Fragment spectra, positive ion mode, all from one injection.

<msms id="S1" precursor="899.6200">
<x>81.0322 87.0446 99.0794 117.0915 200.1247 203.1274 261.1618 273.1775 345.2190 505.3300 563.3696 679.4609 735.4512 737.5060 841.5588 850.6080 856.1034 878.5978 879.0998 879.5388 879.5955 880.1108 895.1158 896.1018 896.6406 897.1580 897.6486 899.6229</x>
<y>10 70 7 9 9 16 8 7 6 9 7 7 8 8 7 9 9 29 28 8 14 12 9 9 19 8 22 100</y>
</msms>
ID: Low-mass fragments fit 117.0915 C6H13O2+, 87.0446 C4H7O2+. No formula scored well. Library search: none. RT = 9.5 min

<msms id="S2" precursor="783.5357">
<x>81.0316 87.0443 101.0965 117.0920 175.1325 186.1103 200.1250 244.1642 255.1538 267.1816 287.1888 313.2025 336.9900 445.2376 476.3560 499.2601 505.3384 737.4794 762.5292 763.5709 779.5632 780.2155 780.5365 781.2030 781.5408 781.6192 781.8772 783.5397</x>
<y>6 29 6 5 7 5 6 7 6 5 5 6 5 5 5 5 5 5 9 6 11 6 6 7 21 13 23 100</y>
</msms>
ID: Low-mass fragments fit 101.0965 C6H13O+, 87.0443 C4H7O2+. No formula scored well. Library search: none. RT = 9.8 min

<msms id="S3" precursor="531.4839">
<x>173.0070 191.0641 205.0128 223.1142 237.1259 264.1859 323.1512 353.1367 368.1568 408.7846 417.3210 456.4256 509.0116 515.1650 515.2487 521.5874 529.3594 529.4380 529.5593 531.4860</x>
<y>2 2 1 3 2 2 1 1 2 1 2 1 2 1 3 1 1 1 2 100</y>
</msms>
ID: Tentative composition C32H64N2NaO2+. Another ion of the same compound would help confirm this. RT = 9.7 min

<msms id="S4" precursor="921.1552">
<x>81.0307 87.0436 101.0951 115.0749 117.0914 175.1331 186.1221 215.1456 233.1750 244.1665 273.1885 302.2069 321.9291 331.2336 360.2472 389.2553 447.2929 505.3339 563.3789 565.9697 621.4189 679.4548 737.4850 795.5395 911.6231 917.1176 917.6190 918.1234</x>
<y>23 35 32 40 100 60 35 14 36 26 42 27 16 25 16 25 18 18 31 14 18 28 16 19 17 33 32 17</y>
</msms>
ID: Low-mass fragments fit 117.0914 C6H13O2+, 87.0436 C4H7O2+. No formula scored well. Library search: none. RT = 9.5 min

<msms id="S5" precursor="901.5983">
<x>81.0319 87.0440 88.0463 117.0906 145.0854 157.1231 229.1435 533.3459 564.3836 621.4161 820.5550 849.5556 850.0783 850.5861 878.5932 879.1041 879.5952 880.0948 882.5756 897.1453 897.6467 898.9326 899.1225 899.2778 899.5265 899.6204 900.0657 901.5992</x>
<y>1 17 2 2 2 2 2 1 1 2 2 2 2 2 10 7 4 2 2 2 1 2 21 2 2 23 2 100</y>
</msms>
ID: Low-mass fragments fit 87.0440 C4H7O2+. No formula scored well. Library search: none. RT = 9.5 min

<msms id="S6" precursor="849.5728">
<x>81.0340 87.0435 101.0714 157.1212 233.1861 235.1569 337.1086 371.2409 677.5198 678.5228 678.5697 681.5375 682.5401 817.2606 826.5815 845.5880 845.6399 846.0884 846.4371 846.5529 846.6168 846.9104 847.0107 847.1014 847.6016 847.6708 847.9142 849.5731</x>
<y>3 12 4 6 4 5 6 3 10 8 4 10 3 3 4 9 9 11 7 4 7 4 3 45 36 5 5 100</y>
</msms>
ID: Low-mass fragments fit 101.0714 C4H9N2O+, 87.0435 C4H7O2+, 81.0340 C5H5O+. No formula scored well. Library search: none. RT = 9.8 min

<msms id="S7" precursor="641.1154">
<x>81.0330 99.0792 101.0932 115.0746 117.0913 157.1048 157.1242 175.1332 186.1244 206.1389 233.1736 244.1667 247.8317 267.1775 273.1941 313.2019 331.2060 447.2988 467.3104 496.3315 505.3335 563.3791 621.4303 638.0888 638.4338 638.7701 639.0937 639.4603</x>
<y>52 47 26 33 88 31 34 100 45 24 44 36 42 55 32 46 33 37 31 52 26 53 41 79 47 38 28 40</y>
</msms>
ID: Tentative composition C30H25O16+. This scan alone may not settle the call. Much of the strong signal is not assigned to this ion. RT = 9.7 min

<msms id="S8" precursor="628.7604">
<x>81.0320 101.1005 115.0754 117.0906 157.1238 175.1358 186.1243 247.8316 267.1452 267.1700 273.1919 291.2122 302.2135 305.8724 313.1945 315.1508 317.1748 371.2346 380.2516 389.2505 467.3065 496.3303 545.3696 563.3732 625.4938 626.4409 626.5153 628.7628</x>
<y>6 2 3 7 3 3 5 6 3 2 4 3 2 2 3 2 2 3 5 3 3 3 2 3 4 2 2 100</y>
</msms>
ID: Reads as inorganic or metal-containing ion. This scan alone may not settle the call. Estimated probability 0.78. RT = 9.5 min

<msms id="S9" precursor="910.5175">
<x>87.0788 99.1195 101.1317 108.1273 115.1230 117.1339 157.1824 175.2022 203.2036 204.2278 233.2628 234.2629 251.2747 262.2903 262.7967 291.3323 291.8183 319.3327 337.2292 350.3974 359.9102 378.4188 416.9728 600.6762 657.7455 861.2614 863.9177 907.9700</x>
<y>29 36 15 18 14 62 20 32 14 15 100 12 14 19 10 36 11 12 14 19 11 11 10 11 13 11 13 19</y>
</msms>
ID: Low-mass fragments fit 115.1230 C6H15N2+, 101.1317 C7H17+. No formula scored well. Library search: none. RT = 9.6 min

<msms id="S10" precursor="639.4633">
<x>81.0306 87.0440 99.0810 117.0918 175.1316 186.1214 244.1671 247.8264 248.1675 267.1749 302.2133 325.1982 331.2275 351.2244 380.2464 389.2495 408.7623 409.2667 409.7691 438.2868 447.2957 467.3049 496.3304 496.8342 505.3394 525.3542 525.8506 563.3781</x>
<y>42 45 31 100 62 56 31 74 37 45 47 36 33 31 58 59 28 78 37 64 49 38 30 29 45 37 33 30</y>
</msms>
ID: Low-mass fragments fit 99.0810 C6H11O+, 87.0440 C4H7O2+. No formula scored well. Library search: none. RT = 9.8 min

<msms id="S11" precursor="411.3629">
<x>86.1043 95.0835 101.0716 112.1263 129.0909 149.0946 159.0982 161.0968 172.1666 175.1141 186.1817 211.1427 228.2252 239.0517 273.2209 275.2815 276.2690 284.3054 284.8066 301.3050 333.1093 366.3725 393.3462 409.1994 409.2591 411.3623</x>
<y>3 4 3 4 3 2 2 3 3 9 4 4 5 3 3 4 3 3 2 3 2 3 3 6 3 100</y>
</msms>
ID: The ion is C29H47O+. This scan alone may not settle the call. RT = 9.7 min

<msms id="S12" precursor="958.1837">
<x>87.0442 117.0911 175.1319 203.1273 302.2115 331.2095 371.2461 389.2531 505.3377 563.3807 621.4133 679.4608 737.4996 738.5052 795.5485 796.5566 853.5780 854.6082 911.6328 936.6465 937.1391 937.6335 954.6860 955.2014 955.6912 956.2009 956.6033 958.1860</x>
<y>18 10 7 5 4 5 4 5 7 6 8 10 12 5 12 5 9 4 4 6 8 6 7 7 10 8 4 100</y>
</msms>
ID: Low-mass fragments fit 117.0911 C6H13O2+, 87.0442 C4H7O2+. No formula scored well. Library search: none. RT = 9.8 min

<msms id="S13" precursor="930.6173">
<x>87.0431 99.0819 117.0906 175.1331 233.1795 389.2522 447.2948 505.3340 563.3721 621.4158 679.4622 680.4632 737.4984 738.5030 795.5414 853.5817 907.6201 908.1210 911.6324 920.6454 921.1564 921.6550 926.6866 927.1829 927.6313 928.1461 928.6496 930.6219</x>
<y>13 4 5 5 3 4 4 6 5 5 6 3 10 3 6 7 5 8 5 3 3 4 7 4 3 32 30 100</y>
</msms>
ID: Low-mass fragments fit 87.0431 C4H7O2+. No formula scored well. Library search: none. RT = 9.6 min

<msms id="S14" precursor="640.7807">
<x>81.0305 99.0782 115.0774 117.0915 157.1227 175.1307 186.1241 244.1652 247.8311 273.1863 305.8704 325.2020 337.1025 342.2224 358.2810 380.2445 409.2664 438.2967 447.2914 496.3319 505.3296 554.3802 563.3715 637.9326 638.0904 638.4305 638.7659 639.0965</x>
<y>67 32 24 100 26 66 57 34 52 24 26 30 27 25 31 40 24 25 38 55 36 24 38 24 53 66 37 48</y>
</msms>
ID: Low-mass fragments fit 157.1227 C9H17O2+, 117.0915 C6H13O2+. No formula scored well. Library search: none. RT = 9.7 min

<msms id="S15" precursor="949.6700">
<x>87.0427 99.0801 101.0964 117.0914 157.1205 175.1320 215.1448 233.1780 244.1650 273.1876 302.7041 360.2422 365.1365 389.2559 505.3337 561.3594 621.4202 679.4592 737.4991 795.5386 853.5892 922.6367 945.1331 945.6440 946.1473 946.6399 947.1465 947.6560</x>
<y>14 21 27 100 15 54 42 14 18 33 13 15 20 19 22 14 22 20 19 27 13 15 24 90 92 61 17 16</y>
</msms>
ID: Low-mass fragments fit 117.0914 C6H13O2+, 101.0964 C6H13O+. No formula scored well. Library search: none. RT = 9.7 min

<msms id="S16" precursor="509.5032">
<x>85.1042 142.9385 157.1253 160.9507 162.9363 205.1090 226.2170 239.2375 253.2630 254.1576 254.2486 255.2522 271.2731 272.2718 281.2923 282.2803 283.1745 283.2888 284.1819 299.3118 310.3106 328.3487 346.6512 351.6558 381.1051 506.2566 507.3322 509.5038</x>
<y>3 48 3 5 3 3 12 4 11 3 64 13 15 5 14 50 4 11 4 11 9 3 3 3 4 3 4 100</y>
<label>"" "" "" "" "" "" "C14H28NO+" "C16H31O+" "C16H33N2+" "" "C16H32NO+" "" "C16H35N2O+" "" "" "C18H36NO+" "" "" "" "" "C20H40NO+ loss of C12H25NO" "" "" "" "" "" "" "C32H65N2O2+ precursor"</label>
</msms>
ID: [M+H]+ of C32H64N2O2; a weak lead is N-[2-(tetradecanoylamino)ethyl]hexadecanamide, CCCCCCCCCCCCCCCC(=O)NCCNC(=O)CCCCCCCCCCCCC or something close to it. This scan alone may not settle the call. Estimated probability 0.60. RT = 9.7 min.
Candidates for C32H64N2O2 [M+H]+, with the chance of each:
- N-[2-(tetradecanoylamino)ethyl]hexadecanamide, CCCCCCCCCCCCCCCC(=O)NCCNC(=O)CCCCCCCCCCCCC (60%)
- other (40%)

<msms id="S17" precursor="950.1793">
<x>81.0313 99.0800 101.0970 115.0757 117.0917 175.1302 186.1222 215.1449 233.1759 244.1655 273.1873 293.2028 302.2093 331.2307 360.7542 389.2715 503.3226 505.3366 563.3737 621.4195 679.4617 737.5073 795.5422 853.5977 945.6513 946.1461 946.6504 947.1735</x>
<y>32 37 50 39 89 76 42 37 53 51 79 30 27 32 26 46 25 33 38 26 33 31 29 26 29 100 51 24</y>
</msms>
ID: Low-mass fragments fit 117.0917 C6H13O2+, 115.0757 C6H11O2+. No formula scored well. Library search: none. RT = 9.8 min

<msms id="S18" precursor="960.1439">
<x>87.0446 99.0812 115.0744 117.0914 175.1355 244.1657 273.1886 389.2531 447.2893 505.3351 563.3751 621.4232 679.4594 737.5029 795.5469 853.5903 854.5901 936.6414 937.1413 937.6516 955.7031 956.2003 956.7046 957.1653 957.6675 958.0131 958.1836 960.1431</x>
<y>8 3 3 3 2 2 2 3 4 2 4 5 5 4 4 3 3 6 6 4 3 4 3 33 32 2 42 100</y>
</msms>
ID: Low-mass fragments fit 117.0914 C6H13O2+, 99.0812 C6H11O+, 87.0446 C4H7O2+. No formula scored well. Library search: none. RT = 9.9 min

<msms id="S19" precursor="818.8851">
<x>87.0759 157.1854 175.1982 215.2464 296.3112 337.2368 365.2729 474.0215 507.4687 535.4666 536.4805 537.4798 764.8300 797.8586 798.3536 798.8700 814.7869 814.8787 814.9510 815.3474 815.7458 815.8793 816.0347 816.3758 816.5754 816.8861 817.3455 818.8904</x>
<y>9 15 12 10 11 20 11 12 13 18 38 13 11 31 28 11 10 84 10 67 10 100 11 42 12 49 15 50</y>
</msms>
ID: No formula scored well. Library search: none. RT = 9.6 min

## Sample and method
Sample origin: Homo sapiens
Mass spectrometer: maXis
Material: feces
Study: Danone fermentation study
